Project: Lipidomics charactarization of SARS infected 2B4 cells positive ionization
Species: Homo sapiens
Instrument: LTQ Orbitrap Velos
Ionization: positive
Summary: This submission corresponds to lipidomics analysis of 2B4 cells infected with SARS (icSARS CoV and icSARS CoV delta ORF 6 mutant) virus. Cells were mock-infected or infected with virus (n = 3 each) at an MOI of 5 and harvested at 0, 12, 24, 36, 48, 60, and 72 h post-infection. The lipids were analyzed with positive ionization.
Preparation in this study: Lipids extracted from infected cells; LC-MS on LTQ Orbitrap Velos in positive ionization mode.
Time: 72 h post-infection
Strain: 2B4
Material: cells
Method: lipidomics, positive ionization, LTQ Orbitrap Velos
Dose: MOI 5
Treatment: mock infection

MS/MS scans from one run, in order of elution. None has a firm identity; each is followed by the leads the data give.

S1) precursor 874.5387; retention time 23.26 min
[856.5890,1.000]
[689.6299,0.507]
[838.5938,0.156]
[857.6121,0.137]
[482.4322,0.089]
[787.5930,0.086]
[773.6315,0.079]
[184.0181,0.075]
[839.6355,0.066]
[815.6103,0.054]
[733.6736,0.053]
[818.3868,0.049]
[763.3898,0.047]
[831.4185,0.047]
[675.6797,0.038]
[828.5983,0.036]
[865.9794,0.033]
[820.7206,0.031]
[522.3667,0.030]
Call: Tentative composition C45H81NO13P+. Another ion of the same compound would help confirm this. Some main peaks are unassigned, so the spectrum may be mixed.

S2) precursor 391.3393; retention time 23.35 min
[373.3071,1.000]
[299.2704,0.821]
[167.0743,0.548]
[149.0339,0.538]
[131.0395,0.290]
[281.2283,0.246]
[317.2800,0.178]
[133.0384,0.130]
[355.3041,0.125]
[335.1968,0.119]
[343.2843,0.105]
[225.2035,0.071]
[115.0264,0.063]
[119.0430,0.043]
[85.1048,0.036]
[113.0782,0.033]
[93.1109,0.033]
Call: Ion formula C22H47O5+; adduct and structure open. This scan alone may not settle the call. Some main peaks are unassigned, so the spectrum may be mixed.

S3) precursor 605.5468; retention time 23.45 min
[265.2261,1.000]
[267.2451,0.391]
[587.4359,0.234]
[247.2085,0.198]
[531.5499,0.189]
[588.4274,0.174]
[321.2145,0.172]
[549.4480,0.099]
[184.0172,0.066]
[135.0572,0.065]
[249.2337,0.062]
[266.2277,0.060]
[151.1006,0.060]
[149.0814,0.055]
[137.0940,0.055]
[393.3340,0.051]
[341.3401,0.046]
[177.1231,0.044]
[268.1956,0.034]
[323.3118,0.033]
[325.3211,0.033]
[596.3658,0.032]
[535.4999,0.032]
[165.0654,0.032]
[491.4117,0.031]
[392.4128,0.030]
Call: Ion formula C39H73O4+; adduct and structure open. This scan alone may not settle the call.

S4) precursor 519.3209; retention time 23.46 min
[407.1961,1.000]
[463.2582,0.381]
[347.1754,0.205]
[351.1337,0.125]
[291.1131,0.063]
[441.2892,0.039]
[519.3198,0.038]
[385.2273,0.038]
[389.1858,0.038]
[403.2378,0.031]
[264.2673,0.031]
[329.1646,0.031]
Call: Neutral losses: C4H8 to 463.2582. Tentative formulas, best first: C30H48O5P+, score 0.48. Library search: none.

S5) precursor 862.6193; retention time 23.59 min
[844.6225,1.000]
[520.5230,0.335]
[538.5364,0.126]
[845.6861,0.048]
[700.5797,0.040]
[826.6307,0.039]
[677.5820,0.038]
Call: Tentative composition C46H88NO13+.

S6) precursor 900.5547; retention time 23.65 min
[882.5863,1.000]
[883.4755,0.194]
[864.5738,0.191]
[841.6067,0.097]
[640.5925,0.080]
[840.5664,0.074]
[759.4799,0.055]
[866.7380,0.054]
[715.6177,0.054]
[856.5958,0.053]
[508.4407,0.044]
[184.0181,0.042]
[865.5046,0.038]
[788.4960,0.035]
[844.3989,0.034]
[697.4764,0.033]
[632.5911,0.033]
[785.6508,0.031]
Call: Tentative composition C47H83NO13P+. Another ion of the same compound would help confirm this.

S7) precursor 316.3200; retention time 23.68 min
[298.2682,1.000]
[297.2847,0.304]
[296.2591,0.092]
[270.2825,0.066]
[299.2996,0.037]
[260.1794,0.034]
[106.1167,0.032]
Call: Tentative composition C19H42NO2+. This scan alone may not settle the call. Some main peaks are unassigned, so the spectrum may be mixed.

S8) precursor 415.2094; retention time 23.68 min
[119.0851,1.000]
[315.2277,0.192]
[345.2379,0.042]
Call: Tentative composition C24H31O6+. (p = 0.69).
Ranked candidates for C24H30O6 [M+H]+: CCc1ccc(C2OC3COC(c4ccc(CC)cc4)OC3C(C(O)CO)O2)cc1, p=0.13 | Dimethyldibenzylidene sorbitol, Cc1ccc(C2OC3COC(c4ccc(C)c(C)c4)OC3C(C(O)CO)O2)cc1C, p=0.10 | none of these, p=0.77
Peaks: m/z 119.0851 C9H11+

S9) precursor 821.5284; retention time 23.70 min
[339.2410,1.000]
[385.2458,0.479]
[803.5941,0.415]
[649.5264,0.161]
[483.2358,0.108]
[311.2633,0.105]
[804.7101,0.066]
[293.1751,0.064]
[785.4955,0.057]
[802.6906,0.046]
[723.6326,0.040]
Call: Tentative composition C46H78O10P+. This scan alone may not settle the call.

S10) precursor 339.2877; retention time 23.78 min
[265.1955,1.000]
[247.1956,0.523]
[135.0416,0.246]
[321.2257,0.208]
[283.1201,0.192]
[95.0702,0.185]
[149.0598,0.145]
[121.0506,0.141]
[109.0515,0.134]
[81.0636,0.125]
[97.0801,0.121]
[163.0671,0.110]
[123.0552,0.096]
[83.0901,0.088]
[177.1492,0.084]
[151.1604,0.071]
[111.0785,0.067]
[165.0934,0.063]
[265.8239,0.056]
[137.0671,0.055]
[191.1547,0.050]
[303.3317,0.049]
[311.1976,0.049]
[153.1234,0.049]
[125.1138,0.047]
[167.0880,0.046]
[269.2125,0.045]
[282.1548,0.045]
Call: Ion formula C21H39O3+; adduct and structure open. This scan alone may not settle the call. Some main peaks are unassigned, so the spectrum may be mixed.

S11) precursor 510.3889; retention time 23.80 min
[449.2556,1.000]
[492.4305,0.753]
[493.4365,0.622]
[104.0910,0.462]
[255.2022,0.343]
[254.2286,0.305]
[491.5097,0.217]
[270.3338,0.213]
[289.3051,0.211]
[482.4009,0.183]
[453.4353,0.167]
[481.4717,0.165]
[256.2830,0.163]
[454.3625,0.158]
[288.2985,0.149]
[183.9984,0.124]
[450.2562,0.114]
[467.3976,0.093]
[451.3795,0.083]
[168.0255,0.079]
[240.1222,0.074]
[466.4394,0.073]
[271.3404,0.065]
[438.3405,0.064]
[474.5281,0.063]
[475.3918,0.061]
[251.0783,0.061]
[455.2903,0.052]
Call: Tentative composition C26H57NO6P+.

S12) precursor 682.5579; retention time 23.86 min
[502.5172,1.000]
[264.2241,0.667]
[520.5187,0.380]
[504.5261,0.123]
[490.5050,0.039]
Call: Reads as inorganic or metal-containing ion. (p = 0.80)

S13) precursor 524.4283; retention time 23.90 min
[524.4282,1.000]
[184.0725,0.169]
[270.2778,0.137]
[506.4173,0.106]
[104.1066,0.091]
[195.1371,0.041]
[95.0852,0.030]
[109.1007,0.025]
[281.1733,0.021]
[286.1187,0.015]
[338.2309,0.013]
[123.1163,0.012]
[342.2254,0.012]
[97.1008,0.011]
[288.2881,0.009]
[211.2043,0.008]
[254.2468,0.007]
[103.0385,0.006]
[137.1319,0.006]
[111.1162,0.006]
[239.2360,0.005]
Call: Neutral losses: H2O to 506.4173. Small ions: 123.1163 C9H15+, 109.1007 C8H13+, 104.1066 C5H14NO+, 97.1008 C7H13+, 95.0852 C7H11+. Commonly read as 104.1066 (choline), though other structures fit. Formula: undetermined. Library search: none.

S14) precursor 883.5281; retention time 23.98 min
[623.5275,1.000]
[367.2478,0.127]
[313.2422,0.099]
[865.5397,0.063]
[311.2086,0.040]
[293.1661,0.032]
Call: Probably PI 38:6, C47H79O13P, as [M+H]+. This scan alone may not settle the call. (p = 0.90)

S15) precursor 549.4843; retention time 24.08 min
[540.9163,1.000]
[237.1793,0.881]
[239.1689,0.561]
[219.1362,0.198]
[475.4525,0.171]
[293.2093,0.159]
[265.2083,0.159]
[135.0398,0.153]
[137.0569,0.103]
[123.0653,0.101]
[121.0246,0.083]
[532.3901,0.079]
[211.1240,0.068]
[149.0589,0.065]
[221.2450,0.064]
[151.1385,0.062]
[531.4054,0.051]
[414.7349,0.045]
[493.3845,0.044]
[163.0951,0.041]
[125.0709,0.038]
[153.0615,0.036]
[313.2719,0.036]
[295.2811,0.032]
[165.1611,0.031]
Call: Ion formula C35H65O4+; adduct and structure open. This scan alone may not settle the call. Some main peaks are unassigned, so the spectrum may be mixed.
